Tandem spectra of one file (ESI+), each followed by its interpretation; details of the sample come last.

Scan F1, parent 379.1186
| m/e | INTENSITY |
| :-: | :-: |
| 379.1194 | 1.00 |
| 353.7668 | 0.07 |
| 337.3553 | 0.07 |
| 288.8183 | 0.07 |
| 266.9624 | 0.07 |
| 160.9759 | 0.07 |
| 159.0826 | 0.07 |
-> Ion formula C17H24NaO6S+; adduct and structure open. Another ion of the same compound would help confirm this. RT 3.5 min.

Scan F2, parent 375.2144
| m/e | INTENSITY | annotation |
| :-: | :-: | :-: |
| 375.2145 | 0.51 | C20H32NaO5+ precursor |
| 357.2037 | 1.00 | C20H30NaO4+ loss of H2O |
| 227.9458 | 0.07 |  |
| 212.1394 | 0.07 |  |
| 71.9292 | 0.05 |  |
| 50.9493 | 0.05 |  |
-> Likely formula C20H32O5 ([M+Na]+, ion C20H32NaO5+). RT 3.5 min.
Structure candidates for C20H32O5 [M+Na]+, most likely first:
PGI2, CCCCCC(O)C=CC1C(O)CC2OC(=CCCCC(=O)O)CC21: 0.30
Prostaglandin E2, CCCCCC(O)C=CC1C(O)CC(=O)C1CC=CCCCC(=O)O: 0.11
PGD2 (LMFA03010004), CCCCCC(O)C=CC1C(=O)CC(O)C1CC=CCCCC(=O)O: 0.06
Prostaglandin H2, CCCCCC(O)C=CC1C2CC(OO2)C1CC=CCCCC(=O)O: 0.03
something else: 0.50

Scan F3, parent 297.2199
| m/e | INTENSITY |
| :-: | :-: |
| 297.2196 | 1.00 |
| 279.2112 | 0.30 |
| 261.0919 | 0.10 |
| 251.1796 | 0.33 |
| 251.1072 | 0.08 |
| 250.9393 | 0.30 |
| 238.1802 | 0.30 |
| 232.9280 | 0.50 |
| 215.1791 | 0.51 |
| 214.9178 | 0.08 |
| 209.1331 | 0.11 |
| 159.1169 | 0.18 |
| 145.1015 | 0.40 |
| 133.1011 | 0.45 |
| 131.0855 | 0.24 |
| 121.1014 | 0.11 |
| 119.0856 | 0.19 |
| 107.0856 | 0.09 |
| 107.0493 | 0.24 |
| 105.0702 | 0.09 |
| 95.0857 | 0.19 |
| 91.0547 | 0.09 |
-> Low-mass fragments fit 159.1169 C12H15+, 145.1015 C11H13+, 133.1011 C10H13+, 131.0855 C10H11+, 121.1014 C9H13+, 119.0856 C9H11+, 107.0856 C8H11+, 107.0493 C7H7O+, 105.0702 C8H9+, 95.0857 C7H11+, 91.0547 C7H7+. Often a marker: 91.0547 (benzyl or tropylium); isomers are possible. RT 3.6 min.

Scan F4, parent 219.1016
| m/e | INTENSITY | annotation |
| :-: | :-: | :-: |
| 219.1015 | 1.00 | C13H15O3+ precursor |
| 201.1650 | 0.06 |  |
| 201.1271 | 0.27 |  |
| 201.0916 | 0.30 | C13H13O2+ loss of H2O |
| 191.1425 | 0.07 |  |
| 189.0913 | 0.99 | C12H13O2+ loss of CH2O |
| 177.0916 | 0.07 | C11H13O2+ loss of C2H2O |
| 176.0763 | 0.06 |  |
| 175.0755 | 0.14 | C11H11O2+ loss of C2H4O |
| 174.0677 | 0.29 | C11H10O2+• |
| 173.1323 | 0.24 |  |
| 159.1169 | 0.13 |  |
| 159.0807 | 0.14 | C11H11O+ loss of C2H4O2 |
| 145.1016 | 0.10 | C11H13+ loss of C2H2O3 |
| 141.0696 | 0.13 | C11H9+ loss of C2H6O3 |
| 131.0854 | 0.28 | C10H11+ loss of C3H4O3 |
| 129.0699 | 0.08 | C10H9+ loss of C3H6O3 |
| 117.0705 | 0.06 | C9H9+ |
| 81.0700 | 0.07 | C6H9+ |
| 79.0910 | 0.06 |  |
| 75.0222 | 0.05 |  |
| 50.0357 | 0.06 |  |
-> Tentatively CC(=O)c1ccc2c(c1)C(O)C(C(C)(C)O)O2 or a related isomer (C13H16O4, [M+H-H2O]+). RT 3.5 min.
Structure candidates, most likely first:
CC(=O)c1ccc2c(c1)C(O)C(C(C)(C)O)O2 as [M+H-H2O]+: 0.47
COc1cc(C2OCC3COCC32)ccc1O as [M+H-H2O]+: 0.10
1-[2-[(2R)-1-hydroxypropan-2-yl]-1-benzofuran-5-yl]ethanone, CC(=O)c1ccc2oc(C(C)CO)cc2c1 as [M+H]+: 0.04
something else: 0.39

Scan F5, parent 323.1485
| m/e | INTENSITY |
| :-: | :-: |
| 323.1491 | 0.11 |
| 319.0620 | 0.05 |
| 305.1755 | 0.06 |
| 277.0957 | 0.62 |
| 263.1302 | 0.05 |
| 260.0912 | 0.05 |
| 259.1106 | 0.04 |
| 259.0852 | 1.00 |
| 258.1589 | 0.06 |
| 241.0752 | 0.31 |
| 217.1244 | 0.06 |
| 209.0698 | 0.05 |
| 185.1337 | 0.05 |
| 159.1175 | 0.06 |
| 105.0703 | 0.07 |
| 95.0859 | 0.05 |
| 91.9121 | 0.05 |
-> Ion formula C17H23O6+; adduct and structure open. A better scan would help confirm this. Much of the strong signal is not assigned to this ion. RT 3.7 min.

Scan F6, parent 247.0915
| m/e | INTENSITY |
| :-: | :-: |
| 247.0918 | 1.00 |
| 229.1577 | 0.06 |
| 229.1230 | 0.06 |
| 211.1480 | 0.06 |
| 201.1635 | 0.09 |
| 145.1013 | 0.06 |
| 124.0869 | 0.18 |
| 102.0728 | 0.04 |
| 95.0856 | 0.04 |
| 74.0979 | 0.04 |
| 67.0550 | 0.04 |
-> Low-mass fragments fit 145.1013 C11H13+, 124.0869 C6H10N3+, 95.0856 C7H11+, 67.0550 C5H7+. RT 3.7 min.

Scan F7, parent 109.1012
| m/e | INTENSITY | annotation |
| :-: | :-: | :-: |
| 109.1013 | 1.00 | C8H13+ precursor |
| 96.0093 | 0.10 |  |
| 87.0042 | 0.88 |  |
| 86.0065 | 0.06 |  |
| 81.0701 | 0.33 | C6H9+ loss of C2H4 |
| 81.0336 | 0.05 |  |
| 79.0544 | 0.08 | C6H7+ loss of C2H6 |
| 77.9989 | 0.10 |  |
| 69.0703 | 0.02 |  |
| 68.0580 | 0.03 |  |
| 67.0546 | 0.87 | C5H7+ loss of C3H6 |
| 55.0548 | 0.05 | C4H7+ loss of C4H6 |
| 53.0391 | 0.02 |  |
-> Ion formula C8H13+; adduct and structure open. Possibly formed in the source. RT 3.6 min.

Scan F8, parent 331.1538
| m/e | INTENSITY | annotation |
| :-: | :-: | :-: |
| 331.1510 | 0.16 | C19H23O5+ precursor |
| 313.2135 | 0.07 |  |
| 313.1786 | 0.16 |  |
| 287.1283 | 0.29 | C17H19O4+ loss of C2H4O |
| 285.1854 | 0.26 |  |
| 285.1115 | 0.14 | C17H17O4+ loss of C2H6O |
| 267.1742 | 0.24 |  |
| 255.1019 | 0.38 | C16H15O3+ loss of C3H8O2 |
| 253.1222 | 0.18 | C17H17O2+ loss of C2H6O3 |
| 253.0862 | 0.16 | C16H13O3+ loss of C3H10O2 |
| 227.1072 | 0.41 | C15H15O2+ |
| 221.0955 | 0.08 | C16H13O+ |
| 195.0804 | 0.16 | C14H11O+ |
| 189.0910 | 0.35 | C12H13O2+ |
| 163.0753 | 0.33 | C10H11O2+ |
| 151.0755 | 1.00 | C9H11O2+ |
| 149.0603 | 0.14 | C9H9O2+ |
| 137.0598 | 0.64 | C8H9O2+ |
| 119.0495 | 0.14 | C8H7O+ |
| 107.0857 | 0.08 | C8H11+ |
| 105.0701 | 0.07 | C8H9+ |
| 91.0545 | 0.13 | C7H7+ |
-> Likely formula C19H22O5 ([M+H]+, ion C19H23O5+). RT 3.6 min.

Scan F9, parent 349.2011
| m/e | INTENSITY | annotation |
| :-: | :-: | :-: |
| 349.2001 | 1.00 | C20H29O5+ precursor |
| 331.2264 | 0.17 |  |
| 331.1904 | 0.44 | C20H27O4+ loss of H2O |
| 313.2156 | 0.20 |  |
| 313.1792 | 0.12 | C20H25O3+ loss of 2 H2O |
| 303.1961 | 0.25 | C19H27O3+ loss of CH2O2 |
| 289.1797 | 0.32 | C18H25O3+ loss of C2H4O2 |
| 285.1876 | 0.35 |  |
| 243.1744 | 0.32 | C17H23O+ |
| 211.1488 | 0.22 | C16H19+ |
| 159.1168 | 0.21 | C12H15+ |
| 157.1017 | 0.21 | C12H13+ |
| 147.1170 | 0.30 | C11H15+ |
| 145.1011 | 0.23 | C11H13+ |
| 133.1011 | 0.24 | C10H13+ |
| 123.0805 | 0.12 | C8H11O+ |
| 121.1014 | 0.21 | C9H13+ |
| 119.0857 | 0.24 | C9H11+ |
| 107.0855 | 0.30 | C8H11+ |
| 105.0701 | 0.22 | C8H9+ |
| 95.0857 | 0.31 | C7H11+ |
| 93.0701 | 0.12 | C7H9+ |
-> Likely formula C20H28O5 ([M+H]+, ion C20H29O5+). RT 3.6 min.
Structure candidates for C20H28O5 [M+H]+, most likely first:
CC(=O)OC1CCC2(C)C(C1)CC1OC3OC(=O)C4(C)CCC2C1C34: 0.05
Gibberellin A53, C=C1CC23CC1(O)CCC2C1(C)CCCC(C)(C(=O)O)C1C3C(=O)O: 0.05
something else: 0.90

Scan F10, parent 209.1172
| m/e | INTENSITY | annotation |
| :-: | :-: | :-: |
| 209.1172 | 0.76 | C12H17O3+ precursor |
| 191.1061 | 0.53 | C12H15O2+ loss of H2O |
| 181.1223 | 0.10 | C11H17O2+ loss of CO |
| 173.0960 | 0.24 | C12H13O+ loss of 2 H2O |
| 163.1119 | 0.37 | C11H15O+ loss of CH2O2 |
| 149.0963 | 0.25 | C10H13O+ loss of C2H4O2 |
| 149.0598 | 0.16 | C9H9O2+ loss of C3H8O |
| 145.1012 | 0.17 | C11H13+ loss of CH2O2 + H2O |
| 143.9969 | 0.28 |  |
| 125.9862 | 0.08 |  |
| 121.1017 | 0.09 | C9H13+ loss of C3H4O3 |
| 111.0804 | 0.29 | C7H11O+ loss of C5H6O2 |
| 111.0442 | 0.56 | C6H7O2+ loss of C6H10O |
| 107.0857 | 0.08 | C8H11+ |
| 102.9704 | 0.25 |  |
| 99.0802 | 0.07 | C6H11O+ |
| 95.0857 | 0.17 | C7H11+ |
| 93.0699 | 0.22 | C7H9+ |
| 84.9598 | 1.00 |  |
| 83.0492 | 0.17 | C5H7O+ |
| 81.0701 | 0.21 | C6H9+ |
| 67.0546 | 0.10 | C5H7+ |
-> Ion formula C12H17O3+; adduct and structure open. RT 3.5 min.

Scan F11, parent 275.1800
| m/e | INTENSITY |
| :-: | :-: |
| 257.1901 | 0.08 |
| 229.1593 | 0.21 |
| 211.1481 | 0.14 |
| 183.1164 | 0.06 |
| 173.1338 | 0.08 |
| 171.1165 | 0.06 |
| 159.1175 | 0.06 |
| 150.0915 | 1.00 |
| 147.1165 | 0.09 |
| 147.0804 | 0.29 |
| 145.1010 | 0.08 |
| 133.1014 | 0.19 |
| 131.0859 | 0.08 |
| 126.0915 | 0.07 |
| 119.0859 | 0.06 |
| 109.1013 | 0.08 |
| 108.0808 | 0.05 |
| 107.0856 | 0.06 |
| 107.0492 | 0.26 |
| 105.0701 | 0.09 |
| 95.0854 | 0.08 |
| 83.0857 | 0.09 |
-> Low-mass fragments fit 171.1165 C13H15+, 145.1010 C11H13+, 131.0859 C10H11+, 126.0915 C7H12NO+, 119.0859 C9H11+, 109.1013 C8H13+, 105.0701 C8H9+, 95.0854 C7H11+, 83.0857 C6H11+. RT 3.7 min.

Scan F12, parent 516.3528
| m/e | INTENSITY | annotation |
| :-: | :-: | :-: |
| 479.7737 | 0.06 |  |
| 449.4063 | 0.06 |  |
| 445.2945 | 0.31 | C27H41O5+ loss of H9NO3 |
| 428.2880 | 0.13 |  |
| 427.2847 | 1.00 | C27H39O4+ loss of H11NO4 |
| 410.2772 | 0.10 |  |
| 409.2742 | 0.83 |  |
| 381.2802 | 0.10 | C26H37O2+ |
| 363.2696 | 0.08 |  |
| 327.9868 | 0.06 |  |
| 301.3178 | 0.06 |  |
| 269.1910 | 0.07 | C19H25O+ |
| 251.1800 | 0.23 | C19H23+ |
| 223.1492 | 0.07 | C17H19+ |
| 157.1015 | 0.12 | C12H13+ |
| 70.9515 | 0.05 |  |
| 57.8965 | 0.05 |  |
-> Likely formula C27H46O8 ([M+NH4]+, ion C27H50NO8+). Likely class: Steroids and steroid derivatives. RT 3.5 min.

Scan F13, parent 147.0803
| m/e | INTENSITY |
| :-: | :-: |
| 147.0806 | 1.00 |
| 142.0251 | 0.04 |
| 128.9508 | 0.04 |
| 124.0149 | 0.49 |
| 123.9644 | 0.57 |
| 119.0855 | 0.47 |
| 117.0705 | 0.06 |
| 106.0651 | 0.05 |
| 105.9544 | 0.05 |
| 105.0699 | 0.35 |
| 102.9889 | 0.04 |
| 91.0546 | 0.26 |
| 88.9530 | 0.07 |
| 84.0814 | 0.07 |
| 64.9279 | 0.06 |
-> Mass differences fit CO to 119.0855, C2H2O to 105.0699. Low-mass fragments fit 119.0855 C9H11+, 117.0705 C9H9+, 106.0651 C7H8N+, 105.0699 C8H9+, 91.0546 C7H7+, 84.0814 C5H10N+. Often a marker: 91.0546 (benzyl or tropylium); isomers are possible. RT 3.5 min.

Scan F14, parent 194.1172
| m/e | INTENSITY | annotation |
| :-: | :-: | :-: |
| 194.1176 | 1.00 | C11H16NO2+ precursor |
| 149.0960 | 0.01 |  |
| 147.1170 | 0.02 |  |
| 135.0441 | 0.65 | C8H7O2+ loss of C3H9N |
| 130.9888 | 0.07 |  |
| 129.9790 | 0.03 |  |
| 112.9783 | 0.05 |  |
| 111.9684 | 0.05 |  |
| 107.0491 | 0.03 | C7H7O+ loss of C4H9NO |
| 71.9522 | 0.15 |  |
| 58.0656 | 0.18 | C3H8N+ |
-> Likely formula C11H16NO2 ([M]+, ion C11H16NO2+). RT 3.6 min.
Structure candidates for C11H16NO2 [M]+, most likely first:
(4-carboxyphenyl)methyl-trimethylazanium, C[N+](C)(C)Cc1ccc(C(=O)O)cc1: 0.48
(3-carboxyphenyl)methyl-trimethylazanium, C[N+](C)(C)Cc1cccc(C(=O)O)c1: 0.03
something else: 0.49

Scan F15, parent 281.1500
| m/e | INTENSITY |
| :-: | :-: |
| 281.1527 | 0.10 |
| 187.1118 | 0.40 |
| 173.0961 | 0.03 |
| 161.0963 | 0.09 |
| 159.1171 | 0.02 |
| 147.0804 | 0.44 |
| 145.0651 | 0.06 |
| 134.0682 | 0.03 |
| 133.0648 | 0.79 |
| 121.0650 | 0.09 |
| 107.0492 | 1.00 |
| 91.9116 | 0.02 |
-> Low-mass fragments fit 121.0650 C8H9O+, 107.0492 C7H7O+. RT 3.7 min.

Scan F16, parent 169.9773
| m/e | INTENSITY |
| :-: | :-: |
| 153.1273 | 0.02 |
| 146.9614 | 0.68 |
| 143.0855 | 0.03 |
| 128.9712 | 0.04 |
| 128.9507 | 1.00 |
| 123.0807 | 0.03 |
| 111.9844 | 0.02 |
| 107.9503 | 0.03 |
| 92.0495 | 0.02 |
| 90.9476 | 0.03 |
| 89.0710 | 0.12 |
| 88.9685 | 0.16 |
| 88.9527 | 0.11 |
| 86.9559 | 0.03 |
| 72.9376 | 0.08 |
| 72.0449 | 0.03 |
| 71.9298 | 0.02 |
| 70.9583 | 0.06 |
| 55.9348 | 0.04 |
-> Reads as inorganic or metal-containing ion. RT 3.5 min.

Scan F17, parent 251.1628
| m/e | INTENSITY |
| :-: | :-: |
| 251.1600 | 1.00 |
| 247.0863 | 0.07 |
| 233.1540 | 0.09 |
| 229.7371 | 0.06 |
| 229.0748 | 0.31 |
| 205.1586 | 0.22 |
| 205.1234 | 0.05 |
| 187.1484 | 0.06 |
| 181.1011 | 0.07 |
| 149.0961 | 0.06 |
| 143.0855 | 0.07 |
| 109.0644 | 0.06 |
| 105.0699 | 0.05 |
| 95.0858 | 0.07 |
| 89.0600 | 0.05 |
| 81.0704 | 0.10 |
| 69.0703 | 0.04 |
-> Mass differences fit CH2O2 to 205.1586. Low-mass fragments fit 149.0961 C10H13O+, 105.0699 C8H9+, 95.0858 C7H11+, 89.0600 C4H9O2+, 81.0704 C6H9+, 69.0703 C5H9+. Often a marker: 89.0600 (polyethylene glycol unit); isomers are possible. RT 3.5 min.

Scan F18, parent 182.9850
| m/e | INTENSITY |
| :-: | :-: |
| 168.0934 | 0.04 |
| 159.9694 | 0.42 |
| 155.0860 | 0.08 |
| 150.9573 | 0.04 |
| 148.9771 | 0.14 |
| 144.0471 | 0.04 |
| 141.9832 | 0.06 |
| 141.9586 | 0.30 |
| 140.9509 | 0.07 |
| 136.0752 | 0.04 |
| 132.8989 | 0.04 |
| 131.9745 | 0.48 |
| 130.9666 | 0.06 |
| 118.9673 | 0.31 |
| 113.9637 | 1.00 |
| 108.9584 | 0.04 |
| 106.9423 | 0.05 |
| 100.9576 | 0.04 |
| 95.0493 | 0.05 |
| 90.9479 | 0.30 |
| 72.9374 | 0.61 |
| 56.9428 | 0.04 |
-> Reads as inorganic or metal-containing ion. RT 3.6 min.

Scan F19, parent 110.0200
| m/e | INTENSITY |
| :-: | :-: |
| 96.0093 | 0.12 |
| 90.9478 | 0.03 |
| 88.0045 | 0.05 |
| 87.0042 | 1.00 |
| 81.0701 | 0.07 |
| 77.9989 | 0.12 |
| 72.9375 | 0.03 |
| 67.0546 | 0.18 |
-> Not annotated. RT 3.6 min.

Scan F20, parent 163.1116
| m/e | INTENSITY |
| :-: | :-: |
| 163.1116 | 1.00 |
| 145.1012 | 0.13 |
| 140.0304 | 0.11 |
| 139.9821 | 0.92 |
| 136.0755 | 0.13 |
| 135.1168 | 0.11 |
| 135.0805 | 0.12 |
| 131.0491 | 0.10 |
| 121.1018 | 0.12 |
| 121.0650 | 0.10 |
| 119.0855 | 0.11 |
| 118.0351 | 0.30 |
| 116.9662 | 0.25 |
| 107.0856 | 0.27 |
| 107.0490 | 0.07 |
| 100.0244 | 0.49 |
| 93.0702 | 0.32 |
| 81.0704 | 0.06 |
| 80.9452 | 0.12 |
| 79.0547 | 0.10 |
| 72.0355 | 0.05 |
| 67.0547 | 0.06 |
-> Ion formula C11H15O+; adduct and structure open. RT 3.5 min.

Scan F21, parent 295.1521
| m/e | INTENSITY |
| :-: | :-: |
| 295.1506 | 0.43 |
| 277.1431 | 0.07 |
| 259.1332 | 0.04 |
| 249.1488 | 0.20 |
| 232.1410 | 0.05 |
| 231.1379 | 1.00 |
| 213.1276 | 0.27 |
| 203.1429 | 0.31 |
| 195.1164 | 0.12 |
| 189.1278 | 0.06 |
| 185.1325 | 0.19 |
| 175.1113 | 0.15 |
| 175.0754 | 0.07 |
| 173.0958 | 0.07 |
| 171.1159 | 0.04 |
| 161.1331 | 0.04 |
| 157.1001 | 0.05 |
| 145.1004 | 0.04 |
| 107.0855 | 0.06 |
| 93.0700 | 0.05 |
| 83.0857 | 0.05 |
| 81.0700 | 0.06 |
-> Low-mass fragments fit 107.0855 C8H11+, 93.0700 C7H9+, 81.0700 C6H9+. RT 3.5 min.

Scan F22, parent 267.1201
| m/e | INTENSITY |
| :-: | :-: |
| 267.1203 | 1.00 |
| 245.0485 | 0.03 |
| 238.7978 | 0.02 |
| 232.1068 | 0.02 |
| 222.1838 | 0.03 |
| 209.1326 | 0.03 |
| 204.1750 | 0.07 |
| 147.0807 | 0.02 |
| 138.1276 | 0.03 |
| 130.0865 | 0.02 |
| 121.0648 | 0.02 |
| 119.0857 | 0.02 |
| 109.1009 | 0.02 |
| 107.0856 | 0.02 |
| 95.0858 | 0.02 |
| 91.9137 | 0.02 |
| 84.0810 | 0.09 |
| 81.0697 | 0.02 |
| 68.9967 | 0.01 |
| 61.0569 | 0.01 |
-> Low-mass fragments fit 130.0865 C6H12NO2+, 109.1009 C8H13+, 107.0856 C8H11+, 95.0858 C7H11+, 84.0810 C5H10N+, 81.0697 C6H9+. Often a marker: 84.0810 (lysine or pipecolate immonium); isomers are possible. RT 3.5 min.

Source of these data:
Source: Rattus norvegicus
Instrument: Q Exactive
Preparation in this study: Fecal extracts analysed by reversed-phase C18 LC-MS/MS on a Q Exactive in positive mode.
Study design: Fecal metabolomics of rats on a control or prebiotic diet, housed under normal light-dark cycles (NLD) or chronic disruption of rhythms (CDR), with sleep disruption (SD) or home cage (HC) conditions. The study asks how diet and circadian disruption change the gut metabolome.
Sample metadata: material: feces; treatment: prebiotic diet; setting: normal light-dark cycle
Dataset: ONR Primary - Rat - fecal
Tags: ONR, Stool, metabolomics, sleep, GNPS
